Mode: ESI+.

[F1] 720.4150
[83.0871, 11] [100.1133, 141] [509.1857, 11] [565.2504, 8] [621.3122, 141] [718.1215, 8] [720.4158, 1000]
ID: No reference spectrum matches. Candidate ion formulas, none certain: C35H62NO14+ 0.15. Low-mass fragments fit 100.1133 C6H14N+. Retention time: 283 s.

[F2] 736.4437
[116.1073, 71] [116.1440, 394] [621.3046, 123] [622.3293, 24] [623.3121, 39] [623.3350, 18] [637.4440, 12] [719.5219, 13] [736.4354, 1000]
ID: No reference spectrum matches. Candidate ion formulas, none certain: C43H62NO9+ 0.11. Low-mass fragments fit 116.1440 C7H18N+. Retention time: 283 s.

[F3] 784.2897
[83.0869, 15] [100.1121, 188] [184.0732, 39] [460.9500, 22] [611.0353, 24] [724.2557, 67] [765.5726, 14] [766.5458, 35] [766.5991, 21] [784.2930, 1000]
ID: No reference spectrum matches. No confident formula. Low-mass fragments fit 100.1121 C6H14N+, 83.0869 C6H11+. Retention time: 284 s.

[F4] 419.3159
[57.0729, 66] [71.0872, 166] [85.1026, 109] [127.1481, 148](C9H19+) [149.0235, 696](C8H5O3+) [167.0318, 36] [275.1642, 238](C17H23O3+) [293.1740, 89](C17H25O4+) [419.3170, 1000](C26H43O4+ precursor)
ID: [M+H]+ of C26H42O4; probably Diisononyl phthalate, CC(C)CCCCCCOC(=O)c1ccccc1C(=O)OCCCCCCC(C)C or a near isomer. Confidence 0.76. Retention time: 288 s.
Ranked candidates for C26H42O4 [M+H]+: 76% Diisononyl phthalate, CC(C)CCCCCCOC(=O)c1ccccc1C(=O)OCCCCCCC(C)C; 8% Bis(3,5,5-trimethylhexyl) phthalate, CC(CCOC(=O)c1ccccc1C(=O)OCCC(C)CC(C)(C)C)CC(C)(C)C; 16% other

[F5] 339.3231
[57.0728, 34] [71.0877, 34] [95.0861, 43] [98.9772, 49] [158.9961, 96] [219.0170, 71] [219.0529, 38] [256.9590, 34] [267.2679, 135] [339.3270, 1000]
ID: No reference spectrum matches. No confident formula. Low-mass fragments fit 95.0861 C7H11+. Retention time: 290 s.

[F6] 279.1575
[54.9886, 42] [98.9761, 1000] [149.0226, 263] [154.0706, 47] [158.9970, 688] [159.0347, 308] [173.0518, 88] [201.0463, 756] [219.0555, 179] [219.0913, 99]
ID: Likely calcium adduct ion: CaC10H27N2O4+. Confidence 0.73. Retention time: 292 s.

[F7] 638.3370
[335.1790, 31] [453.1233, 49](C21H27O7P2+) [509.1864, 183](C25H35O7P2+) [565.2503, 194](C29H43O7P2+ (C4H11N lost)) [621.3123, 1000](C33H51O7P2+ (NH3 lost)) [638.3381, 152](C33H54NO7P2+ precursor)
ID: Best ion formula, uncertain: C33H54NO7P2+. Confidence 0.59. Retention time: 293 s.
Ranked candidates for C33H50O7P2 [M+NH4]+: 39% CC(C)(C)c1ccc(OP2OCC3(CO2)COP(=O)(Oc2ccc(C(C)(C)C)cc2C(C)(C)C)OC3)c(C(C)(C)C)c1; 61% other

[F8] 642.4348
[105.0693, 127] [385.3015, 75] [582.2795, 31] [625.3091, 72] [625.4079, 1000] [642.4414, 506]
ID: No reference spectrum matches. Candidate ion formulas, none certain: C36H61NNaO7+ 0.87. The first would be C36H61NO7 as [M+Na]+. Assuming C36H61NNaO7+: assigned ions: 625.4079 C36H58NaO7+, 105.0693 C8H9+. Retention time: 296 s.

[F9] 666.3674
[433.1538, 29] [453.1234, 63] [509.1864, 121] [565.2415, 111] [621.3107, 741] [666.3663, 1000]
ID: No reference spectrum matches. Candidate ion formulas, none certain: C31H56NO14+ 0.22. Losses from the precursor: C2H7N to 621.3107. Retention time: 296 s.

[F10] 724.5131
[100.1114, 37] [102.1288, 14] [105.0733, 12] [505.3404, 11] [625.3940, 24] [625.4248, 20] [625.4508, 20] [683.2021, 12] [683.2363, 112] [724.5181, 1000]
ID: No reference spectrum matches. No confident formula. Low-mass fragments fit 102.1288 C6H16N+. Retention time: 297 s.

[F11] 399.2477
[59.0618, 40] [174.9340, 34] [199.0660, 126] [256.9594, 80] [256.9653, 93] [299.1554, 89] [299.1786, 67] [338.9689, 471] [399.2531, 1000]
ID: Best ion formula, uncertain: C18H40O7P+. A better scan would help confirm this. Retention time: 301 s.

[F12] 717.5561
[97.0818, 11] [184.0743, 312](C5H15NO4P+) [638.4518, 34] [715.2416, 43] [717.5540, 1000](C39H78N2O7P+ precursor)
ID: A weak lead: SM 34:2;O3, C39H77N2O7P, [M+H]+. This ion alone may not settle the call. Confidence 0.64. Retention time: 302 s.

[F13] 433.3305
[57.0716, 88] [71.0878, 133] [85.1013, 117](C6H13+) [127.1455, 60] [141.1629, 94] [149.0244, 556](C8H5O3+) [275.1690, 211] [289.1678, 36] [307.1899, 56](C18H27O4+) [433.3312, 1000](C27H45O4+ precursor)
ID: Ion formula C27H45O4+; adduct and structure open. A better scan would help confirm this. Confidence 0.96. Retention time: 303 s.

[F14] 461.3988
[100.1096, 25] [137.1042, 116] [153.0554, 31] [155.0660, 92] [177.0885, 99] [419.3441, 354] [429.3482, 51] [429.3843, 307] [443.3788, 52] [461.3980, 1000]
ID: Ion formula C30H53O3+; adduct and structure open. A better scan would help confirm this. Retention time: 306 s.

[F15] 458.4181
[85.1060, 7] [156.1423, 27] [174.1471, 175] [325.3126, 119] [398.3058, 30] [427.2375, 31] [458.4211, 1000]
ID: Best ion formula, uncertain: C27H56NO4+. A better scan would help confirm this. Retention time: 311 s.

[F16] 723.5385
[540.4758, 266](C34H63NNaO2+) [664.4697, 344](C36H68NNaO6P+ (C3H9N lost)) [723.5420, 1000](C39H77N2NaO6P+ precursor)
ID: A weak lead: SM 34:2;O2, C39H77N2O6P, [M+Na]+. Confidence 0.55. Retention time: 312 s.

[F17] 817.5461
[217.1589, 173](C15H21O+) [219.1744, 952](C15H23O+) [260.1637, 79] [346.1772, 225](C18H24N3O4+) [564.3442, 716](C33H46N3O5+) [632.3361, 226](C36H46N3O7+) [688.3937, 291](C40H54N3O7+) [744.4602, 169](C44H62N3O7+ (C4H11N lost)) [782.5132, 299](C48H68N3O6+ (H2O + NH3 lost)) [817.5446, 1000](C48H73N4O7+ precursor)
ID: Ion C48H73N4O7+, likely [M+NH4]+ of C48H69N3O7; structure open. Class: Benzene and substituted derivatives. Confidence 0.74. Retention time: 315 s.
Ranked candidates for C48H69N3O7 [M+NH4]+: 12% CC(C)(C)c1cc(Cn2c(=O)n(Cc3cc(C(C)(C)C)c(O)c(C(C)(C)C)c3)c(=O)n(C(O)c3cc(C(C)(C)C)c(O)c(C(C)(C)C)c3)c2=O)cc(C(C)(C)C)c1O (in silico); 4% CC(C)(C)c1cc(Cn2c(=O)n(Cc3cc(C(C)(C)C)c(O)c(C(C)(C)C)c3)c(=O)n(Cc3cc(C(C)(C)C)c(O)c(C(C)(C)CO)c3)c2=O)cc(C(C)(C)C)c1O (in silico); 84% other

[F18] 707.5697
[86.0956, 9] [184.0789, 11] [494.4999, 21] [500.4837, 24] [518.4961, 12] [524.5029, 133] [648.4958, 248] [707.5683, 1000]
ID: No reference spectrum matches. Candidate ion formulas, none certain: C38H80N2O7P+ 0.21. Retention time: 316 s.

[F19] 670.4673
[119.0861, 202](C9H11+) [267.2766, 44] [413.3210, 73] [515.3701, 46] [533.3976, 48](C36H53O3+) [653.4396, 1000](C40H61O7+ (NH3 lost)) [670.4708, 424](C40H64NO7+ precursor)
ID: Ion C40H64NO7+, likely [M+NH4]+ of C40H60O7; structure open. Confidence 0.78. Retention time: 324 s.
Ranked candidates for C40H60O7 [M+NH4]+: 30% CCCCCCCCCCCCCCCCCC(=O)OCC(O)C1OC(c2ccc(C)cc2)OC2COC(c3ccc(C)cc3)OC21; 3% CCCCCCCCCCCCCCCCCC(=O)OCC(O)C1OC(c2ccc(C)c(C)c2)OC2COC(c3ccccc3)OC21 (in silico); 3% CCCCCCCCCCCCCCCC(=O)OCC(O)C1OC(c2ccc(CC)cc2)OC2COC(c3ccc(CC)cc3)OC21 (in silico); 64% other

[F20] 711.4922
[528.4745, 664] [652.4636, 1000](C40H62NO6+ (C2H5NO lost))
ID: Best ion formula, uncertain: C42H67N2O7+. This ion alone may not settle the call. Confidence 0.76. Retention time: 325 s.

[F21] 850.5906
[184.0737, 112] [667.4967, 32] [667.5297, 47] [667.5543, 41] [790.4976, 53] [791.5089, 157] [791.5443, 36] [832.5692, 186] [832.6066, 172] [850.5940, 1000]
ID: Best ion formula, uncertain: C48H85NO9P+. A better scan would help confirm this. Retention time: 325 s.

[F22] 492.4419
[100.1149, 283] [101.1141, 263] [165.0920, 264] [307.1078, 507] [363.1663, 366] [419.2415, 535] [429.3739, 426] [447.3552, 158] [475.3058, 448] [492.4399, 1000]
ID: Best ion formula, uncertain: C31H58NO3+. A better scan would help confirm this. Retention time: 326 s.

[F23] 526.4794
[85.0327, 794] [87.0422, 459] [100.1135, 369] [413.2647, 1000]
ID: Best ion formula, uncertain: C32H64NO4+. A better scan would help confirm this. Retention time: 326 s.

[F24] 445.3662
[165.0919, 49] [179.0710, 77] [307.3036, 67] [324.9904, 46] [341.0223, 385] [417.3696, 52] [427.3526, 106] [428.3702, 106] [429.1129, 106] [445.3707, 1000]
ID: Best ion formula, uncertain: C29H49O3+. A better scan would help confirm this. Retention time: 328 s.

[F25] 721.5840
[184.0735, 412](C5H15NO4P+) [721.5840, 1000](C39H82N2O7P+ precursor)
ID: Ion C39H82N2O7P+, likely [M+H]+ of C39H81N2O7P; structure open. Confidence 0.74. Retention time: 329 s.

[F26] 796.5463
[184.0748, 26] [377.2668, 23](C21H38NaO4+) [465.2361, 15] [591.4769, 14] [613.4776, 114] [711.5325, 50] [711.5685, 11] [737.4796, 142](C39H71NaO9P+ (C3H9N lost)) [738.5459, 8] [796.5445, 1000](C42H80NNaO9P+ precursor)
ID: Probably PC 34:2;O, C42H80NO9P, as [M+Na]+. Confidence 0.89. Retention time: 330 s.

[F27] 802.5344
[184.0730, 19] [219.1734, 96](C13H24NaO+) [220.1764, 42] [518.2818, 20](C27H44NaO6P+•) [597.5070, 8] [619.4733, 103] [743.4686, 101](C41H69NaO8P+ (C3H9N lost)) [776.5240, 9] [785.5280, 32] [802.5342, 1000](C44H78NNaO8P+ precursor)
ID: Ion C44H78NNaO8P+, likely [M+Na]+ of C44H78NO8P; structure open. Confidence 0.76. Retention time: 330 s.

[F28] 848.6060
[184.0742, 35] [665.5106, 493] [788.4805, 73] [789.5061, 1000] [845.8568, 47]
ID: Best ion formula, uncertain: C45H86NO13+. A better scan would help confirm this. Retention time: 333 s.

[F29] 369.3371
[85.0656, 129](C5H9O+) [155.0831, 87] [197.1301, 147] [223.1178, 52] [267.2698, 1000](C18H35O+)
ID: Best ion formula, uncertain: C23H45O3+. Confidence 0.57. Retention time: 333 s.

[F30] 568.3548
[327.0769, 95] [383.1416, 183](C22H24O4P+) [439.2047, 513](C26H32O4P+) [495.2653, 435](C30H40O4P+ (C4H11N lost)) [551.3285, 1000](C34H48O4P+ (NH3 lost)) [568.3544, 109](C34H51NO4P+ precursor)
ID: Ion C34H51NO4P+, likely [M+NH4]+ of C34H47O4P; structure open. Confidence 0.90. Retention time: 333 s.
Ranked candidates for C34H47O4P [M+NH4]+: 22% bis(2,4-ditert-butylphenyl) phenyl phosphate, CC(C)(C)c1ccc(OP(=O)(Oc2ccccc2)Oc2ccc(C(C)(C)C)cc2C(C)(C)C)c(C(C)(C)C)c1; 12% CC(C)(C)c1ccc(OP(=O)(Oc2ccc(C(C)(C)C)cc2)Oc2ccc(C(C)(C)C)cc2C(C)(C)C)cc1 (in silico); 66% other

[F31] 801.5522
[203.1442, 65](C14H19O+) [219.1749, 1000](C15H23O+) [728.4666, 60](C44H62N3O6+ (C4H11N lost)) [784.5279, 285](C48H70N3O6+ (NH3 lost)) [801.5528, 574](C48H73N4O6+ precursor)
ID: Tentatively Irganox 3114, CC(C)(C)c1cc(Cn2c(=O)n(Cc3cc(C(C)(C)C)c(O)c(C(C)(C)C)c3)c(=O)n(Cc3cc(C(C)(C)C)c(O)c(C(C)(C)C)c3)c2=O)cc(C(C)(C)C)c1O (C48H69N3O6, [M+NH4]+). Confidence 0.66. Retention time: 335 s.
Ranked candidates for C48H69N3O6 [M+NH4]+: 66% Irganox 3114, CC(C)(C)c1cc(Cn2c(=O)n(Cc3cc(C(C)(C)C)c(O)c(C(C)(C)C)c3)c(=O)n(Cc3cc(C(C)(C)C)c(O)c(C(C)(C)C)c3)c2=O)cc(C(C)(C)C)c1O; 34% other

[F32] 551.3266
[251.0538, 32] [327.0760, 274] [327.0995, 37] [383.1409, 436](C22H24O4P+) [383.1614, 26] [439.2027, 862](C26H32O4P+) [495.2605, 469] [495.2789, 139] [551.3285, 1000](C34H48O4P+ precursor)
ID: Best ion formula, uncertain: C34H48O4P+. This ion alone may not settle the call. Confidence 0.73. Retention time: 336 s.

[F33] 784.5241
[184.0756, 62](C12H10NO+) [219.1753, 1000](C15H23O+) [604.3066, 73] [766.5258, 39] [784.5193, 162]
ID: Tentatively Irganox 3114, CC(C)(C)c1cc(Cn2c(=O)n(Cc3cc(C(C)(C)C)c(O)c(C(C)(C)C)c3)c(=O)n(Cc3cc(C(C)(C)C)c(O)c(C(C)(C)C)c3)c2=O)cc(C(C)(C)C)c1O (C48H69N3O6, [M+H]+). Class: Benzene and substituted derivatives. Confidence 0.59. Retention time: 337 s.
Ranked candidates for C48H69N3O6 [M+H]+: 59% Irganox 3114, CC(C)(C)c1cc(Cn2c(=O)n(Cc3cc(C(C)(C)C)c(O)c(C(C)(C)C)c3)c(=O)n(Cc3cc(C(C)(C)C)c(O)c(C(C)(C)C)c3)c2=O)cc(C(C)(C)C)c1O; 3% CC(C)(C)c1cc(Cn2c(=O)n(Cc3cc(C(C)(C)C)c(O)c(C(C)(C)C)c3)c(=O)n(Cc3ccc(C(C)(C)C)c(O)c3C(C)(C)C)c2=O)cc(C(C)(C)C)c1O; 38% other

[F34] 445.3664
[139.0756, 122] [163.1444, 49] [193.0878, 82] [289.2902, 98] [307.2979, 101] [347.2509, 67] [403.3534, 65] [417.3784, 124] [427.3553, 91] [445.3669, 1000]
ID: Ion formula C29H49O3+; adduct and structure open. A better scan would help confirm this. Retention time: 354 s.

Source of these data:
Run type: pooled QC
Method: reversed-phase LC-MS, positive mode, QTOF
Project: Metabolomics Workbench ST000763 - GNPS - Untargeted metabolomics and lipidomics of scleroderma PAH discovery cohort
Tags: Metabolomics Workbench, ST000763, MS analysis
